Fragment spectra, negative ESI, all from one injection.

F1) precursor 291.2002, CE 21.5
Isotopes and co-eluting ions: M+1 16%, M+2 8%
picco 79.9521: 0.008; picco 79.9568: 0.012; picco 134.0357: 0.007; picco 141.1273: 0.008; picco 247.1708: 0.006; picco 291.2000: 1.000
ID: Ion formula probably C15H31O3S-. A better scan would help confirm this. Retention time: 1.6 min.

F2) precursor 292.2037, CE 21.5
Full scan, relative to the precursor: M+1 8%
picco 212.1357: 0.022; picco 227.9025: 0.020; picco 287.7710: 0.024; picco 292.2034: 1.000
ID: Ion formula probably C15H31O3S-. The selected precursor is its M+1 isotope peak. Retention time: 1.6 min.

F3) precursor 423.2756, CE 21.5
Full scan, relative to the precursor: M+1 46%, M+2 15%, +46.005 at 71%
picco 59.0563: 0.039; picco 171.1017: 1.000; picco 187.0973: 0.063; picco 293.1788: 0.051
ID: Composition C24H39O6-; not identified further. A better scan would help confirm this. (p = 0.93). Retention time: 1.6 min.
Peak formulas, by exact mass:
171.1017: C9H15O3-
187.0973: C9H15O4-

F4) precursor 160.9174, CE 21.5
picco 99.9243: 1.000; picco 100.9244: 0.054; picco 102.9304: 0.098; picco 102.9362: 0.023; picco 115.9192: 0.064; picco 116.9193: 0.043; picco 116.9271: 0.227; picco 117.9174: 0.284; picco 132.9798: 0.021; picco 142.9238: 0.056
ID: Likely inorganic or metal-containing ion. (p = 0.80). Retention time: 1.6 min.

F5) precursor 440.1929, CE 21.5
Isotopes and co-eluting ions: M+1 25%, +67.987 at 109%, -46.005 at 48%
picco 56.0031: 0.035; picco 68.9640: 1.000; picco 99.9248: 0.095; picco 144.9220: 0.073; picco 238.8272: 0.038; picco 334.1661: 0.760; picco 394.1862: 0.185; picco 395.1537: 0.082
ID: Composition C21H30NO9-; not identified further. A better scan would help confirm this. Some main peaks are unassigned, so the spectrum may be mixed. Retention time: 1.6 min.

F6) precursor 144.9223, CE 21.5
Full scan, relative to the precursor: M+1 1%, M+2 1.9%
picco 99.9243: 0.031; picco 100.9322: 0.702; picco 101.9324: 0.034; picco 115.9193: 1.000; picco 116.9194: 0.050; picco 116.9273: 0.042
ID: Likely inorganic or metal-containing ion. (p = 0.80). Retention time: 1.6 min.

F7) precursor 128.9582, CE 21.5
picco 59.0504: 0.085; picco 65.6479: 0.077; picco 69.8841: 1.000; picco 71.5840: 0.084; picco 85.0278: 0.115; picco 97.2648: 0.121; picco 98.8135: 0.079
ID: Likely inorganic or metal-containing ion. A better scan would help confirm this. (p = 0.78) The spectrum may be mixed. Retention time: 1.6 min.

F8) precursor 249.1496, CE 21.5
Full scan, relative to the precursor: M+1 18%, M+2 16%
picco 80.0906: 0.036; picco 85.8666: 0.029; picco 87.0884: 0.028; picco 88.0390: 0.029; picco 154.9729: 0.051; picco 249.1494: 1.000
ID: Ion formula probably C15H21O3-. Retention time: 1.6 min.

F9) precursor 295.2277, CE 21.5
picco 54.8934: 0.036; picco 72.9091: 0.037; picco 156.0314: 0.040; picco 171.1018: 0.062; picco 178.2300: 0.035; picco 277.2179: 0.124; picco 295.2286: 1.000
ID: Tentatively the lipid FA 18:2;O (C18H32O3, [M-H]-). (p = 0.56) The spectrum may be mixed. Retention time: 1.6 min.
Peak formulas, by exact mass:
171.1018: C9H15O3- loss of C9H16
277.2179: C18H29O2- loss of H2O
295.2286: C18H31O3- precursor

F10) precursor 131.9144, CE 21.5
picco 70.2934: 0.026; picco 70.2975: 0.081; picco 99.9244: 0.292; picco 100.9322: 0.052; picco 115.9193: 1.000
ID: Likely inorganic or metal-containing ion. A better scan would help confirm this. (p = 0.78). Retention time: 1.6 min.

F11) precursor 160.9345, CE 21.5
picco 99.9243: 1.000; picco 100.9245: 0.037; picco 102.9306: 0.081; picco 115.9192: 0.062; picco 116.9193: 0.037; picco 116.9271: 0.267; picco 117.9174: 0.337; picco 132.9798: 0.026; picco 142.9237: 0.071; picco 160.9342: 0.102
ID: Likely inorganic or metal-containing ion. (p = 0.80) The spectrum may be mixed. Retention time: 1.6 min.

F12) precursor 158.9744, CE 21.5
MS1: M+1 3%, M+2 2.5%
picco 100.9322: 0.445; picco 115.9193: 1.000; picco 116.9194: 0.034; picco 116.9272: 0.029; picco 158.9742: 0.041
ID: Likely inorganic or metal-containing ion. (p = 0.80). Retention time: 1.6 min.

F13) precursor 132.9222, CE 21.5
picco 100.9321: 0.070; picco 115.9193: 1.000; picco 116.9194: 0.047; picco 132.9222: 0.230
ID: Likely inorganic or metal-containing ion. A better scan would help confirm this. (p = 0.78). Retention time: 1.6 min.

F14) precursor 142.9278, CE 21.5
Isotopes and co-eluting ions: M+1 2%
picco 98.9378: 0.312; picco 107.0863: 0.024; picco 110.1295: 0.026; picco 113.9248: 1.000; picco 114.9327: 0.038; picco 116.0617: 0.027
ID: Likely inorganic or metal-containing ion. A better scan would help confirm this. (p = 0.78). Retention time: 1.6 min.

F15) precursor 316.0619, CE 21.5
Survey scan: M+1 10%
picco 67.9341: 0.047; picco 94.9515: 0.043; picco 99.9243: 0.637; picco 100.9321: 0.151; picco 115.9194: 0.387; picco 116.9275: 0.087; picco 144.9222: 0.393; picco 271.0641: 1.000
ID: Likely inorganic or metal-containing ion. (p = 0.80). Retention time: 1.6 min.

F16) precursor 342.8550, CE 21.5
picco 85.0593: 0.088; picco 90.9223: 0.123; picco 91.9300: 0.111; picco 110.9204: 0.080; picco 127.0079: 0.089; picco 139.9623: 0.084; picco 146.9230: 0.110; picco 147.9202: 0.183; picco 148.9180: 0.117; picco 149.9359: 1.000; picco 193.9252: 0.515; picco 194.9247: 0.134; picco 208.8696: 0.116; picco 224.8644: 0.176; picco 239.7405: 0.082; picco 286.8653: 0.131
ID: Likely inorganic or metal-containing ion. (p = 0.80). Retention time: 1.7 min.

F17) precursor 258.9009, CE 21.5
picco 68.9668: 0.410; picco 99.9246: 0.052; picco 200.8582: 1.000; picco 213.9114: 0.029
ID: Likely inorganic or metal-containing ion. (p = 0.80). Retention time: 1.7 min.

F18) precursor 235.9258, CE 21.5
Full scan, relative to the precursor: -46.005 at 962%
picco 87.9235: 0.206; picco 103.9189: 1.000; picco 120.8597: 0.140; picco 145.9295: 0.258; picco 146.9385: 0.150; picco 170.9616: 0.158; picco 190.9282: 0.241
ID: Likely inorganic or metal-containing ion. (p = 0.80). Retention time: 1.7 min.

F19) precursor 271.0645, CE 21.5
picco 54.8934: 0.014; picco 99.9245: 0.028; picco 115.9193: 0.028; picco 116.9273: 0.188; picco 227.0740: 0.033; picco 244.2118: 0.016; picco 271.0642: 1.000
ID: Likely inorganic or metal-containing ion. (p = 0.80). Retention time: 1.7 min.

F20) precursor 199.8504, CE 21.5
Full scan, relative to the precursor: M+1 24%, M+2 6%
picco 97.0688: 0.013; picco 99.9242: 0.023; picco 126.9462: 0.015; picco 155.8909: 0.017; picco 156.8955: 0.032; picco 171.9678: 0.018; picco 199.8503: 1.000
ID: Likely inorganic or metal-containing ion. (p = 0.65). Retention time: 1.7 min.

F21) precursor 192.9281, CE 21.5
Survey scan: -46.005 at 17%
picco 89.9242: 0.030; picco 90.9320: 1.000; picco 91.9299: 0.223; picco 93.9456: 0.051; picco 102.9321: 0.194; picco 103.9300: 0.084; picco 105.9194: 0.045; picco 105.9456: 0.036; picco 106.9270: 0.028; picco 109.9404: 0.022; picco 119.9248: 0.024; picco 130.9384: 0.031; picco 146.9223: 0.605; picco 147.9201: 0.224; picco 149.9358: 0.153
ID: Likely inorganic or metal-containing ion. (p = 0.80). Retention time: 1.7 min.

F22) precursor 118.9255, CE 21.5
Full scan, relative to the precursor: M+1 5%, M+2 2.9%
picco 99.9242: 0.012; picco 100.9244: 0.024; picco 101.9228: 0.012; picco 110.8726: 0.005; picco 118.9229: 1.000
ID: Likely inorganic or metal-containing ion. (p = 0.80). Retention time: 1.7 min.

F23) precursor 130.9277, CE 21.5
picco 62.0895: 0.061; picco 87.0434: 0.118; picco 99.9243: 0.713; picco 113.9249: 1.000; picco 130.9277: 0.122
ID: Likely inorganic or metal-containing ion. (p = 0.80). Retention time: 1.7 min.

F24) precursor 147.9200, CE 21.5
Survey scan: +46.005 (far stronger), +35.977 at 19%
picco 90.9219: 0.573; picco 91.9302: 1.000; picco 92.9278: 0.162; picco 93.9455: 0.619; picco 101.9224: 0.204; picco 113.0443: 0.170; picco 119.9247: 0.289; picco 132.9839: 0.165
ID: Likely inorganic or metal-containing ion. (p = 0.80). Retention time: 1.7 min.

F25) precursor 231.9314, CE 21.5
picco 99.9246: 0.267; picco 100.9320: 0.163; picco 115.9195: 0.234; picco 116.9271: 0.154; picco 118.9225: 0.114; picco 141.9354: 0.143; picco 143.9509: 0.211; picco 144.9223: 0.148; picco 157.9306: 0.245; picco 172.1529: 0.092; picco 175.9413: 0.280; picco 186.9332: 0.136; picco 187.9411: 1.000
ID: Likely inorganic or metal-containing ion. (p = 0.80). Retention time: 1.7 min.

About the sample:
Species: Solanum lycopersicum
Mass spectrometer: Thermo Q Exactive Plus Orbitrap
Strain: Moneymaker
Extract: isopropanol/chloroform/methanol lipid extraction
Treatment: control (no waterlogging)
Method: C30 reversed phase, negative mode
Material: roots
Title: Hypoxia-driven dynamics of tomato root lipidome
